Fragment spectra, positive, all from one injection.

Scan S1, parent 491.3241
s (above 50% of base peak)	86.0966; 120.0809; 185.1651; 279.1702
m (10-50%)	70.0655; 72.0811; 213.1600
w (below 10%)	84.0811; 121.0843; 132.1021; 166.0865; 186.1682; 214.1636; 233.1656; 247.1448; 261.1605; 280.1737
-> Tentatively CC(C)CC(N)C(=O)NC(CC(C)C)C(=O)NC(C(=O)NC(Cc1ccccc1)C(=O)O)C(C)C or a related isomer (C26H42N4O5, [M+H]+). Elutes at 3.2 min.
Annotated peaks: 70.0655: C4H8N+ | 72.0811: C4H10N+ | 84.0811: C5H10N+ | 86.0966: C5H12N+ | 132.1021: C6H14NO2+ | 166.0865: C9H12NO2+ | 185.1651: C10H21N2O+ | 213.1600: C11H21N2O2+ | 233.1656: C14H21N2O+ | 247.1448: C14H19N2O2+ | 261.1605: C15H21N2O2+ | 279.1702: C15H23N2O3+

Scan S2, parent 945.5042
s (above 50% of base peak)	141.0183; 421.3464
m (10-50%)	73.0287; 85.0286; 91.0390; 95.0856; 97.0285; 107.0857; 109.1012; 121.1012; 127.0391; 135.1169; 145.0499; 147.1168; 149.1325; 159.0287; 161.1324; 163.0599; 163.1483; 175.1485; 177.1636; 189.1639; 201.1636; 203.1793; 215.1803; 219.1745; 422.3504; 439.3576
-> Likely formula C47H76O19 ([M+H]+, ion C47H77O19+). Elutes at 3.3 min.
Candidates for C47H76O19 [M+H]+, with the chance of each: Kudzusaponin SA2, CC1(C)CC2C3=CCC4C5(C)CCC(OC6OC(C(=O)O)C(O)C(O)C6OC6OC(CO)C(O)C(O)C6O)C(C)(CO)C5CCC4(C)C3(C)CCC2(C)C(OC2OCC(O)C(O)C2O)C1O: 0.15 | not listed: 0.85
Annotated peaks: 73.0287: C3H5O2+ | 85.0286: C4H5O2+ | 91.0390: C3H7O3+ | 95.0856: C7H11+ | 97.0285: C5H5O2+ | 107.0857: C8H11+ | 109.1012: C8H13+ | 121.1012: C9H13+ | 127.0391: C6H7O3+ | 135.1169: C10H15+ | 141.0183: C6H5O4+ | 145.0499: C6H9O4+ | 147.1168: C11H15+ | 149.1325: C11H17+ | 159.0287: C6H7O5+ | 161.1324: C12H17+ | 163.0599: C6H11O5+ | 163.1483: C12H19+ | 175.1485: C13H19+ | 177.1636: C13H21+ | 189.1639: C14H21+ | 201.1636: C15H21+ | 203.1793: C15H23+ | 215.1803: C16H23+ | 219.1745: C15H23O+ | 421.3464: C30H45O+ | 439.3576: C30H47O2+

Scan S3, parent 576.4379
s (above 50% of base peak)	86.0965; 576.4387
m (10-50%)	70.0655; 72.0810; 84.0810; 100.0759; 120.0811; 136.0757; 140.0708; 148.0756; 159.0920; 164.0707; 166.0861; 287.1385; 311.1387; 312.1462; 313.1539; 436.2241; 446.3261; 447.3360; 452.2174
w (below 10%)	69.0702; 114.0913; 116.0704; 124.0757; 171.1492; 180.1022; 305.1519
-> Likely formula C33H57N3O5 ([M+H]+, ion C33H58N3O5+). Elutes at 3.3 min.
Candidates for C33H57N3O5 [M+H]+, with the chance of each: CC(=O)NCCCCNCCCNC(=O)CCC(C)C1CCC2C3C(O)CC4CC(O)CCC4(C)C3CC(=O)C12C (in silico): 0.12 | CC(=O)NCCCNCCCCNC(=O)CCC(C)C1CCC2C3C(O)CC4CC(O)CCC4(C)C3CC(=O)C12C (in silico): 0.03 | not listed: 0.85
Annotated peaks: 69.0702: C5H9+ | 70.0655: C4H8N+ | 72.0810: C4H10N+ | 84.0810: C5H10N+ | 86.0965: C5H12N+ | 100.0759: C5H10NO+ | 114.0913: C6H12NO+ | 116.0704: C5H10NO2+ | 124.0757: C7H10NO+ | 136.0757: C8H10NO+ | 140.0708: C7H10NO2+ | 148.0756: C9H10NO+ | 159.0920: C10H11N2+ | 164.0707: C9H10NO2+ | 166.0861: C9H12NO2+ | 171.1492: C9H19N2O+ | 180.1022: C10H14NO2+ | 287.1385: C16H19N2O3+ | 311.1387: C18H19N2O3+ | 312.1462: C18H20N2O3+• | 313.1539: C18H21N2O3+ | 446.3261: C27H44NO4+ | 447.3360: C30H43N2O+ | 576.4387: C33H58N3O5+ (precursor)

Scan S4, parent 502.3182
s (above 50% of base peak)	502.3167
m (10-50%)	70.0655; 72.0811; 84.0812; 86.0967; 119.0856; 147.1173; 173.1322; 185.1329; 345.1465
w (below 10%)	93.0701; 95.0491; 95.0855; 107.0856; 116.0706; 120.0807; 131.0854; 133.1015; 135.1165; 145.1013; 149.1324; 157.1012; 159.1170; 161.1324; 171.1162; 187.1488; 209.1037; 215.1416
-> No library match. Candidate ion formulas, none certain: C29H44NO6+ (95% of fragment height); C26H48NO6S+ (95% of fragment height). By mass alone: 173.1322 C13H17+, 171.1162 C13H15+, 161.1324 C12H17+, 159.1170 C12H15+, 157.1012 C12H13+, 149.1324 C11H17+, 147.1173 C11H15+, 145.1013 C11H13+, 135.1165 C10H15+, 133.1015 C10H13+, 131.0854 C10H11+, 119.0856 C9H11+, 116.0706 C5H10NO2+, 107.0856 C8H11+, 95.0855 C7H11+, 93.0701 C7H9+, 86.0967 C5H12N+, 84.0812 C5H10N+, 72.0811 C4H10N+, 70.0655 C4H8N+. Elutes at 3.3 min.

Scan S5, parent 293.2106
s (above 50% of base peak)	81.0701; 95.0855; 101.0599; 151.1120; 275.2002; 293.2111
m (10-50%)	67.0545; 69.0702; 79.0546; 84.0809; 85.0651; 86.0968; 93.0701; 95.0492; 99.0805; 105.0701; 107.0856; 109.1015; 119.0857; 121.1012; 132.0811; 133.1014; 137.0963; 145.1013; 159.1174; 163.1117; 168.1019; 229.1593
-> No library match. Formula: undetermined. Neutral losses: H2O to 275.2002. By mass alone: 159.1174 C12H15+, 151.1120 C10H15O+, 145.1013 C11H13+, 137.0963 C9H13O+, 133.1014 C10H13+, 121.1012 C9H13+, 119.0857 C9H11+, 109.1015 C8H13+, 107.0856 C8H11+, 105.0701 C8H9+, 101.0599 C5H9O2+, 95.0855 C7H11+, 93.0701 C7H9+, 86.0968 C5H12N+, 85.0651 C5H9O+, 84.0809 C5H10N+, 81.0701 C6H9+, 79.0546 C6H7+, 69.0702 C5H9+, 67.0545 C5H7+. Elutes at 3.2 min.

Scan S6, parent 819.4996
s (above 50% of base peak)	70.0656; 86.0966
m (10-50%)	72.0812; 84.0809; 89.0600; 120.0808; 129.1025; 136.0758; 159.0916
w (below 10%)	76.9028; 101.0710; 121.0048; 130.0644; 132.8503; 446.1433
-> Likely formula C22H35NO6 ([2M+H]+, ion C44H71N2O12+). Another ion of the same compound would help confirm this. Elutes at 3.2 min.
Annotated peaks: 70.0656: C4H8N+ | 72.0812: C4H10N+ | 84.0809: C5H10N+ | 86.0966: C5H12N+ | 101.0710: C4H9N2O+ | 129.1025: C6H13N2O+ | 130.0644: C9H8N+ | 136.0758: C8H10NO+ | 159.0916: C10H11N2+ | 446.1433: C22H24NO9+

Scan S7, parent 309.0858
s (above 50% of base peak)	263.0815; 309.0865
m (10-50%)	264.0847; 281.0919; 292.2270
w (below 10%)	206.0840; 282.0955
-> Likely Flazin, O=C(O)c1cc2c([nH]c3ccccc32)c(-c2ccc(CO)o2)n1 (C17H12N2O4, [M+H]+). Class: Harmala alkaloids. Elutes at 3.3 min.
Candidates for C17H12N2O4 [M+H]+, with the chance of each: Flazin, O=C(O)c1cc2c([nH]c3ccccc32)c(-c2ccc(CO)o2)n1: 0.79 | not listed: 0.21
Annotated peaks: 263.0815: C16H11N2O2+ | 281.0919: C16H13N2O3+ | 309.0865: C17H13N2O4+ (precursor)

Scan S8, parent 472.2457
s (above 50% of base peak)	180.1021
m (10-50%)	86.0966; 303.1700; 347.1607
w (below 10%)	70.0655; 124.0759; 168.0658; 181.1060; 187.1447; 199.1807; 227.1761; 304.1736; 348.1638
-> Best ion formula, uncertain: C25H34N3O6+. The call may need more than this one scan. Elutes at 3.2 min.
Candidates for C25H33N3O6 [M+H]+, with the chance of each: O=C(C=Cc1ccc(O)c(O)c1)NCCCCNCCCNC(=O)CCc1ccc(O)c(O)c1: 0.10 | NCCCCN(CCCNC(=O)CCc1ccc(O)c(O)c1)C(=O)C=Cc1ccc(O)c(O)c1 (in silico): 0.03 | not listed: 0.87
Annotated peaks: 70.0655: C4H8N+ | 86.0966: C5H12N+ | 124.0759: C7H10NO+ | 168.0658: C8H10NO3+ | 180.1021: C10H14NO2+ | 187.1447: C9H19N2O2+ | 199.1807: C11H23N2O+ | 227.1761: C12H23N2O2+ | 303.1700: C17H23N2O3+ | 347.1607: C18H23N2O5+

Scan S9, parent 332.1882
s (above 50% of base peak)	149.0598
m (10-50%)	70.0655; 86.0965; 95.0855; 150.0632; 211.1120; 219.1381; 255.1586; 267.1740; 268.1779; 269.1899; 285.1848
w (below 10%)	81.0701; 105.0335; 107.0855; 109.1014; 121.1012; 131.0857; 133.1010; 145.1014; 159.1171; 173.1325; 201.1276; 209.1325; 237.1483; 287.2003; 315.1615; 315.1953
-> Best ion formula, uncertain: C16H30NO4S+. A better scan would help confirm this. Elutes at 3.3 min.
Annotated peaks: 81.0701: C6H9+ | 95.0855: C7H11+ | 105.0335: C7H5O+ | 107.0855: C8H11+ | 109.1014: C8H13+ | 121.1012: C9H13+ | 131.0857: C10H11+ | 133.1010: C10H13+ | 145.1014: C11H13+ | 149.0598: C9H9O2+ | 159.1171: C12H15+ | 173.1325: C13H17+ | 201.1276: C14H17O+ | 219.1381: C14H19O2+ | 237.1483: C14H21O3+ | 255.1586: C14H23O4+ | 315.1615: C16H27O4S+

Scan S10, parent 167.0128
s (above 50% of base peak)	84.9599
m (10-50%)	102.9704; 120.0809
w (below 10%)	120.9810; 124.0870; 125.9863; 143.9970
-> Reads as calcium adduct ion (CaC5H7N2O2+). Elutes at 3.2 min.

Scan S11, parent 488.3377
s (above 50% of base peak)	488.3378
m (10-50%)	70.0655; 86.0966
w (below 10%)	72.0812; 81.0702; 84.0809; 93.0700; 95.0856; 105.0702; 107.0859; 109.1012; 116.0708; 119.0856; 120.0812; 121.1013; 131.0853; 133.1016; 135.1169; 145.1012; 147.1168; 159.1175; 161.1330; 173.1326; 185.1324; 187.1479; 199.1484; 201.1263; 229.1569
-> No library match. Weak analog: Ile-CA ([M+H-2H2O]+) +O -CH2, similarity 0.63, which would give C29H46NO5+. Candidate ion formulas, none certain: C29H46NO5+ (96% of fragment height). If C29H46NO5+: fragment formulas: 199.1484 C15H19+, 187.1479 C14H19+, 185.1324 C14H17+, 173.1326 C13H17+, 161.1330 C12H17+, 159.1175 C12H15+, 147.1168 C11H15+, 145.1012 C11H13+, 135.1169 C10H15+, 133.1016 C10H13+, 131.0853 C10H11+, 121.1013 C9H13+, 119.0856 C9H11+, 116.0708 C5H10NO2+, 109.1012 C8H13+, 107.0859 C8H11+, 105.0702 C8H9+, 95.0856 C7H11+, 93.0700 C7H9+, 86.0966 C5H12N+, 84.0809 C5H10N+, 81.0702 C6H9+, 72.0812 C4H10N+, 70.0655 C4H8N+. Elutes at 3.2 min.

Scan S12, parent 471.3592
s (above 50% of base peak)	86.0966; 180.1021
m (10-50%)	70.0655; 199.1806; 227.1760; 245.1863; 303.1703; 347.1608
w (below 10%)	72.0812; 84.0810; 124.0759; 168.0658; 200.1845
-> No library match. Candidate ion formulas, none certain: C29H47N2O3+ (80% of fragment height). By mass alone: 86.0966 C5H12N+, 70.0655 C4H8N+. Elutes at 3.2 min.

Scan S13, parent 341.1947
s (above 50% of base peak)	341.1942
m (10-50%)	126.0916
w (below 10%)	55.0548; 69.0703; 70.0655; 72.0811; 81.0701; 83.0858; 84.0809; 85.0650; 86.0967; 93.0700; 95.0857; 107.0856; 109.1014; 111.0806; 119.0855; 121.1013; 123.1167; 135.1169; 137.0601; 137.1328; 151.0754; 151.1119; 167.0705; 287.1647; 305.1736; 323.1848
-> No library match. Formula: undetermined. Neutral losses: H2O to 323.1848, 2 H2O to 305.1736. By mass alone: 151.1119 C10H15O+, 137.1328 C10H17+, 135.1169 C10H15+, 126.0916 C7H12NO+, 123.1167 C9H15+, 121.1013 C9H13+, 119.0855 C9H11+, 111.0806 C7H11O+, 109.1014 C8H13+, 107.0856 C8H11+, 95.0857 C7H11+, 93.0700 C7H9+, 86.0967 C5H12N+, 85.0650 C5H9O+, 84.0809 C5H10N+, 83.0858 C6H11+, 81.0701 C6H9+, 72.0811 C4H10N+, 70.0655 C4H8N+, 69.0703 C5H9+, 55.0548 C4H7+. Elutes at 3.2 min.

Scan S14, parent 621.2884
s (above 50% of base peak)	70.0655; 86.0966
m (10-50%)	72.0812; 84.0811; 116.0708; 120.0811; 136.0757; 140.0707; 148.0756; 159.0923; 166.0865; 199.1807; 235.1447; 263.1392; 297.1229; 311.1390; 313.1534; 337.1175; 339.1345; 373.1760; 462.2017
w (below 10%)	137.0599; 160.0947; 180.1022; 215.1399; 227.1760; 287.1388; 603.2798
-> Likely formula C33H40N4O8 ([M+H]+, ion C33H41N4O8+). A better scan would help confirm this. Elutes at 3.2 min.
Annotated peaks: 70.0655: C4H8N+ | 72.0812: C4H10N+ | 84.0811: C5H10N+ | 86.0966: C5H12N+ | 116.0708: C5H10NO2+ | 136.0757: C8H10NO+ | 137.0599: C8H9O2+ | 140.0707: C7H10NO2+ | 148.0756: C9H10NO+ | 159.0923: C10H11N2+ | 166.0865: C9H12NO2+ | 180.1022: C10H14NO2+ | 199.1807: C11H23N2O+ | 215.1399: C10H19N2O3+ | 227.1760: C12H23N2O2+ | 235.1447: C13H19N2O2+ | 263.1392: C14H19N2O3+ | 287.1388: C16H19N2O3+ | 297.1229: C17H17N2O3+ | 311.1390: C18H19N2O3+ | 313.1534: C18H21N2O3+ | 337.1175: C19H17N2O4+ | 339.1345: C19H19N2O4+ | 373.1760: C20H25N2O5+ | 462.2017: C26H28N3O5+ | 603.2798: C33H39N4O7+

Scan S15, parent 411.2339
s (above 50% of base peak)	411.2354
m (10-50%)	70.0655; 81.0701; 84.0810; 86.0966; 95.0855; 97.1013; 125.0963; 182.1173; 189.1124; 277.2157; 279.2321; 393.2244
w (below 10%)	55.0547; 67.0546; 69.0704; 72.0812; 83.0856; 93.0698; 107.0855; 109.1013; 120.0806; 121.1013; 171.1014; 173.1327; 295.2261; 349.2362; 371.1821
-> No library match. Formula: undetermined. Neutral losses: H2O to 393.2244. By mass alone: 173.1327 C13H17+, 125.0963 C8H13O+, 121.1013 C9H13+, 109.1013 C8H13+, 107.0855 C8H11+, 97.1013 C7H13+, 95.0855 C7H11+, 93.0698 C7H9+, 86.0966 C5H12N+, 84.0810 C5H10N+, 83.0856 C6H11+, 81.0701 C6H9+, 72.0812 C4H10N+, 70.0655 C4H8N+, 69.0704 C5H9+, 67.0546 C5H7+, 55.0547 C4H7+. Elutes at 3.3 min.

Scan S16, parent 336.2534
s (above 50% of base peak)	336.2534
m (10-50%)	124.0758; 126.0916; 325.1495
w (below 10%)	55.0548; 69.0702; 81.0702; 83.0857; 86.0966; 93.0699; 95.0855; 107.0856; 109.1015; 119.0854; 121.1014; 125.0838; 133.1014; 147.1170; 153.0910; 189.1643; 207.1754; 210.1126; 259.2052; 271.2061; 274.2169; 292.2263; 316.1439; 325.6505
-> Likely formula C20H33NO3 ([M+H]+, ion C20H34NO3+). Elutes at 3.3 min.
Annotated peaks: 55.0548: C4H7+ | 69.0702: C5H9+ | 81.0702: C6H9+ | 83.0857: C6H11+ | 86.0966: C5H12N+ | 93.0699: C7H9+ | 95.0855: C7H11+ | 107.0856: C8H11+ | 109.1015: C8H13+ | 119.0854: C9H11+ | 121.1014: C9H13+ | 124.0758: C7H10NO+ | 126.0916: C7H12NO+ | 133.1014: C10H13+ | 147.1170: C11H15+ | 153.0910: C9H13O2+ | 189.1643: C14H21+ | 207.1754: C14H23O+ | 210.1126: C11H16NO3+ | 259.2052: C18H27O+ | 271.2061: C19H27O+ | 274.2169: C18H28NO+ | 292.2263: C18H30NO2+ | 336.2534: C20H34NO3+ (precursor)

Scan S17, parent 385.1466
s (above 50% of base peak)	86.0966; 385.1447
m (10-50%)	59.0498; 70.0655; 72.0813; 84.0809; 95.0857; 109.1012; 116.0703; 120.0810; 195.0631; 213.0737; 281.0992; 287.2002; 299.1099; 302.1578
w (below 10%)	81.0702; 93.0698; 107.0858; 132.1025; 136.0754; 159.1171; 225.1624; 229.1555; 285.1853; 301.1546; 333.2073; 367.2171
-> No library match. Formula: undetermined. By mass alone: 159.1171 C12H15+, 132.1025 C6H14NO2+, 116.0703 C5H10NO2+, 109.1012 C8H13+, 107.0858 C8H11+, 95.0857 C7H11+, 93.0698 C7H9+, 86.0966 C5H12N+, 84.0809 C5H10N+, 81.0702 C6H9+, 72.0813 C4H10N+, 70.0655 C4H8N+, 59.0498 C3H7O+. Elutes at 3.2 min.

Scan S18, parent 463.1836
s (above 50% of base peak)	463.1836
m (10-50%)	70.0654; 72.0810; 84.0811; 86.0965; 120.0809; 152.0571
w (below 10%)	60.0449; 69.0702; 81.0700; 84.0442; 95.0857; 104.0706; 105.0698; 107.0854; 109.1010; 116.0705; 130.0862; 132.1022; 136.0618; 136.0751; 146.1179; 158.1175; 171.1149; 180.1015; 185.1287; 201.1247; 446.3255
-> [M+Na]+ of C24H28N2O6; best candidate, uncertain: Diferuloyl putrescine, COc1cc(C=CC(=O)NCCCCNC(=O)C=Cc2ccc(O)c(OC)c2)ccc1O. Class: Cinnamic acids and derivatives. A better scan would help confirm this. Elutes at 3.2 min.
Candidates for C24H28N2O6 [M+Na]+, with the chance of each: Diferuloyl putrescine, COc1cc(C=CC(=O)NCCCCNC(=O)C=Cc2ccc(O)c(OC)c2)ccc1O: 0.61 | COc1ccc(C=CC(=O)NCCCCNC(=O)C=Cc2ccc(OC)c(O)c2)cc1O: 0.04 | not listed: 0.35
Annotated peaks: 60.0449: C2H6NO+ | 69.0702: C5H9+ | 70.0654: C4H8N+ | 72.0810: C4H10N+ | 81.0700: C6H9+ | 84.0442: C4H6NO+ | 84.0811: C5H10N+ | 86.0965: C5H12N+ | 95.0857: C7H11+ | 104.0706: C4H10NO2+ | 105.0698: C8H9+ | 107.0854: C8H11+ | 109.1010: C8H13+ | 116.0705: C5H10NO2+ | 130.0862: C6H12NO2+ | 132.1022: C6H14NO2+ | 136.0751: C8H10NO+ | 146.1179: C7H16NO2+ | 158.1175: C8H16NO2+ | 180.1015: C10H14NO2+ | 185.1287: C9H17N2O2+ | 201.1247: C12H18NaO+ | 463.1836: C24H28N2NaO6+ (precursor)

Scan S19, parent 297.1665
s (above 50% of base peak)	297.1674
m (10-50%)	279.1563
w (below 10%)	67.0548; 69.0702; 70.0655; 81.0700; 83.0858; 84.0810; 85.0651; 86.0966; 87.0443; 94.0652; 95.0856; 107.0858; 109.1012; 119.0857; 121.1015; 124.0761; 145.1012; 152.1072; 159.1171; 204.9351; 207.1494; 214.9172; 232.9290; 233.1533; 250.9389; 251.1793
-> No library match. Formula: undetermined. Neutral losses: H2O to 279.1563. By mass alone: 159.1171 C12H15+, 145.1012 C11H13+, 121.1015 C9H13+, 119.0857 C9H11+, 109.1012 C8H13+, 107.0858 C8H11+, 95.0856 C7H11+, 94.0652 C6H8N+, 87.0443 C4H7O2+, 86.0966 C5H12N+, 85.0651 C5H9O+, 84.0810 C5H10N+, 83.0858 C6H11+, 81.0700 C6H9+, 70.0655 C4H8N+, 69.0702 C5H9+, 67.0548 C5H7+. Elutes at 3.2 min.

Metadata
Species: Mus musculus
Instrument: Q Exactive
Material: feces
Method: C18 UHPLC, Q Exactive, positive mode
Strain: C57BL/6N
Title: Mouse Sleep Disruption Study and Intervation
